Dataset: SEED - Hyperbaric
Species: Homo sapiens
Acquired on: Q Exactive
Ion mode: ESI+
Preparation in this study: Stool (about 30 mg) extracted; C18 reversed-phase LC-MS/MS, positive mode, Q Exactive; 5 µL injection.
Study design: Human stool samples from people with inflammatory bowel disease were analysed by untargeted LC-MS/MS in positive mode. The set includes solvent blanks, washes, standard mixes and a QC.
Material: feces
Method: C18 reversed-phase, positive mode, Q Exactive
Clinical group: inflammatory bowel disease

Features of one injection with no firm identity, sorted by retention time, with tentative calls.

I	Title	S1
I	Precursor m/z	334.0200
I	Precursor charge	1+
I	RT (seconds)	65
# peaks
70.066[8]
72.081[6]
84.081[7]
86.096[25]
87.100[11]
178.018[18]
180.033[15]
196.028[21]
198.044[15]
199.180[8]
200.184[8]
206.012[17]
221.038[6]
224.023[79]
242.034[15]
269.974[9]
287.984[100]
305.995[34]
Fragments with one fitting formula: 86.096 C5H12N+, 84.081 C5H10N+, 72.081 C4H10N+, 70.066 C4H8N+.

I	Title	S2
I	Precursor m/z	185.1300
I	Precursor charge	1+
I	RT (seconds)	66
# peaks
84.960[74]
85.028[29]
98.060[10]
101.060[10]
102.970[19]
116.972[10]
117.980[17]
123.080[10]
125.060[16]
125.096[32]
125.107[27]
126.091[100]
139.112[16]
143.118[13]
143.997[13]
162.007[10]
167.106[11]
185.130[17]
Fragments with one fitting formula: 143.118 C7H15N2O+, 139.112 C9H15O+, 126.091 C7H12NO+, 125.107 C7H13N2+, 125.096 C8H13O+, 125.060 C7H9O2+, 123.080 C8H11O+, 101.060 C5H9O2+, 98.060 C5H8NO+, 85.028 C4H5O2+.

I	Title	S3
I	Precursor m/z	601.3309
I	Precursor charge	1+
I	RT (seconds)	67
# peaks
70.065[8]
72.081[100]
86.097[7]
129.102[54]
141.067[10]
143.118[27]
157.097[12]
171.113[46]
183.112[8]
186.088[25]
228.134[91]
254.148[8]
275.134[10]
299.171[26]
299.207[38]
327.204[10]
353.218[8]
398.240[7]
Fragments with one fitting formula: 157.097 C7H13N2O2+, 143.118 C7H15N2O+, 129.102 C6H13N2O+, 86.097 C5H12N+, 72.081 C4H10N+, 70.065 C4H8N+.

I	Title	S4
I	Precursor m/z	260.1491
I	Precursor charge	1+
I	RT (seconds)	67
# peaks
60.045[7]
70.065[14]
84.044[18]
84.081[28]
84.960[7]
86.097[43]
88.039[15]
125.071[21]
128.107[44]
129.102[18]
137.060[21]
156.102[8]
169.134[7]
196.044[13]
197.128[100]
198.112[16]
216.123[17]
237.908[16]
Best ion formula, uncertain: C12H22NO5+. The call may need more than this one scan.
Annotated peaks: 216.123 C10H18NO4+ (loss of C2H4O); 198.112 C10H16NO3+ (loss of C2H6O2); 156.102 C8H14NO2+; 137.060 C8H9O2+

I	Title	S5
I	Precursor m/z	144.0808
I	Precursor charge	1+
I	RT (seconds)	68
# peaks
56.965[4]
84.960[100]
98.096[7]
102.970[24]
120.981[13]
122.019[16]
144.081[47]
Best ion formula, uncertain: C10H10N+. Much of the strong signal is not assigned to this ion.

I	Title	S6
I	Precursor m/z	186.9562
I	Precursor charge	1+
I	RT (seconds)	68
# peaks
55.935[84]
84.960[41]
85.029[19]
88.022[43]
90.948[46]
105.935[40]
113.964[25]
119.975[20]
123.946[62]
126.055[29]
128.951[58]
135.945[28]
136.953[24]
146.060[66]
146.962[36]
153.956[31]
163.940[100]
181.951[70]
Reads as inorganic or metal-containing ion.

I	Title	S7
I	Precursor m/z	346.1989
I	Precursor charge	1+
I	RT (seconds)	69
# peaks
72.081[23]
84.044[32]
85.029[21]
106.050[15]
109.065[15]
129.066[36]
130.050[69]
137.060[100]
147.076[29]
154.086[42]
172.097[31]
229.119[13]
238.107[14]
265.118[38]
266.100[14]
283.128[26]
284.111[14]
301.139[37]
Fragments with one fitting formula: 172.097 C8H14NO3+, 154.086 C8H12NO2+, 147.076 C5H11N2O3+, 130.050 C5H8NO3+, 129.066 C5H9N2O2+, 109.065 C7H9O+, 106.050 C3H8NO3+, 85.029 C4H5O2+, 84.044 C4H6NO+, 72.081 C4H10N+.

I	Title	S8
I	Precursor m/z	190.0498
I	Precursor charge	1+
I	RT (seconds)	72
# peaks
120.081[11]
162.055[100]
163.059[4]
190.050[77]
Tentatively Kynurenic acid, O=C(O)c1cc(=O)c2ccccc2[nH]1 (C10H7NO3, [M+H]+).
Chance of each structure for C10H7NO3 [M+H]+: 0.50 Kynurenic acid, O=C(O)c1cc(=O)c2ccccc2[nH]1; 0.07 8-hydroxy-2-quinolinecarboxylic acid, O=C(O)c1ccc2cccc(O)c2n1; 0.43 none of these
Annotated peaks: 190.050 precursor; 162.055 C9H8NO2+ (loss of CO)

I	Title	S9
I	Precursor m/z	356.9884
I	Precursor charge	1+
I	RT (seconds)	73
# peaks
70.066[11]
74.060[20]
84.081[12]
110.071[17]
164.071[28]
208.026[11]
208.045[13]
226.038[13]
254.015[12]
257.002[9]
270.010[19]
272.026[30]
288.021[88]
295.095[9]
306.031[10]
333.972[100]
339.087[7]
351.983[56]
Fragments with one fitting formula: 110.071 C5H8N3+, 84.081 C5H10N+, 74.060 C3H8NO+, 70.066 C4H8N+.

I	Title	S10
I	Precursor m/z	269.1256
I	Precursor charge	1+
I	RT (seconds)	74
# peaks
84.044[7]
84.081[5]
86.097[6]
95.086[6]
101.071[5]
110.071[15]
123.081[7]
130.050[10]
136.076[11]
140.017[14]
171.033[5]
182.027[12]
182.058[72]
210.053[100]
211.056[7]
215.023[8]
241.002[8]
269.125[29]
Ion C14H18N2NaO2+, likely [M+Na]+ of C14H18N2O2; structure open.
Annotated peaks: 269.125 precursor; 210.053 C11H9NNaO2+ (loss of C3H9N); 182.058 C10H9NNaO+ (loss of C4H9NO); 136.076 C8H10NO+; 123.081 C8H11O+; 101.071 C4H9N2O+; 95.086 C7H11+; 86.097 C5H12N+; 84.081 C5H10N+; 84.044 C4H6NO+

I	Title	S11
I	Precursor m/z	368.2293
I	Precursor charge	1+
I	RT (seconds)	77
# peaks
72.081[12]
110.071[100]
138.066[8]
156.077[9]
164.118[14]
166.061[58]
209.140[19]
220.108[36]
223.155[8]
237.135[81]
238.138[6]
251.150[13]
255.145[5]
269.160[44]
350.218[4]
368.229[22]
Tentatively CC(C)CC(NC(=O)C(Cc1cnc[nH]1)NC(=O)C(N)C(C)C)C(=O)O or a related isomer (C17H29N5O4, [M+H]+).
Chance of each structure for C17H29N5O4 [M+H]+: 0.12 CCC(C)C(NC(=O)C(Cc1cnc[nH]1)NC(=O)C(N)C(C)C)C(=O)O; 0.12 CC(C)CC(NC(=O)C(Cc1cnc[nH]1)NC(=O)C(N)C(C)C)C(=O)O; 0.76 none of these
Annotated peaks: 368.229 precursor; 350.218 C17H28N5O3+ (loss of H2O); 269.160 C12H21N4O3+ (loss of C5H9NO); 255.145 C11H19N4O3+; 251.150 C12H19N4O2+; 237.135 C11H17N4O2+; 223.155 C11H19N4O+; 220.108 C11H14N3O2+; 209.140 C10H17N4O+; 166.061 C7H8N3O2+; 164.118 C9H14N3+; 156.077 C6H10N3O2+; 138.066 C6H8N3O+; 110.071 C5H8N3+; 72.081 C4H10N+

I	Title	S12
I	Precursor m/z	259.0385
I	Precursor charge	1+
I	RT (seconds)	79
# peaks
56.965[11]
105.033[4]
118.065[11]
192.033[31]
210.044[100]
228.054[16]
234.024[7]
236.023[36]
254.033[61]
Reads as metal adduct ion.

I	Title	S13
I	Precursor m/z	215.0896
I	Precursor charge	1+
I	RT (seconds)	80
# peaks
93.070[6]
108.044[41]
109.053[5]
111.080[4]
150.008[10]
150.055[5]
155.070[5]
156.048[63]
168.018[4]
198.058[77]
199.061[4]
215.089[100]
Best ion formula, uncertain: C8H16NaO5+. Another ion of the same compound would help confirm this. Much of the strong signal is not assigned to this ion.

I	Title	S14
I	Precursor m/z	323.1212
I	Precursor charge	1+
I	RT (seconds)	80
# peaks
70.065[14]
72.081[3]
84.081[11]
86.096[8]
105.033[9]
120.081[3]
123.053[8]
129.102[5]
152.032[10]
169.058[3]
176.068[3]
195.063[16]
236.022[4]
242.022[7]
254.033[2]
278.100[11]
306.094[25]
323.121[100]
Best ion formula, uncertain: C13H20N2NaO6+. Likely class: Carboxylic acids and derivatives.
Annotated peaks: 323.121 precursor; 306.094 C13H17NNaO6+ (loss of NH3); 278.100 C12H17NNaO5+ (loss of CH3NO); 195.063 C8H12NaO4+; 176.068 C8H11NNaO2+; 169.058 C5H10N2NaO3+; 152.032 C5H7NNaO3+; 129.102 C6H13N2O+; 123.053 C4H8N2NaO+; 120.081 C8H10N+; 105.033 C7H5O+; 86.096 C5H12N+; 84.081 C5H10N+; 72.081 C4H10N+; 70.065 C4H8N+

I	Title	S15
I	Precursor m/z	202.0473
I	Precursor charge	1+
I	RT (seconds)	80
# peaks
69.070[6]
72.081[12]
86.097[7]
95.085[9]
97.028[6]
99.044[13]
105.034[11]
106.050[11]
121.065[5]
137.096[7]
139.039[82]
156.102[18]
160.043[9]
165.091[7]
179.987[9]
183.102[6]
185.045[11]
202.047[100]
Likely Hippuric acid, O=C(O)CNC(=O)c1ccccc1 (C9H9NO3, [M+Na]+). Another ion of the same compound would help confirm this.
Annotated peaks: 202.047 precursor; 185.045 C9H8NNaO2+•; 139.039 C7H7O3+ (loss of C2H2NNa); 121.065 C8H9O+ (loss of CNNaO2); 105.034 C7H5O+ benzoyl; 99.044 C5H7O2+; 97.028 C5H5O2+
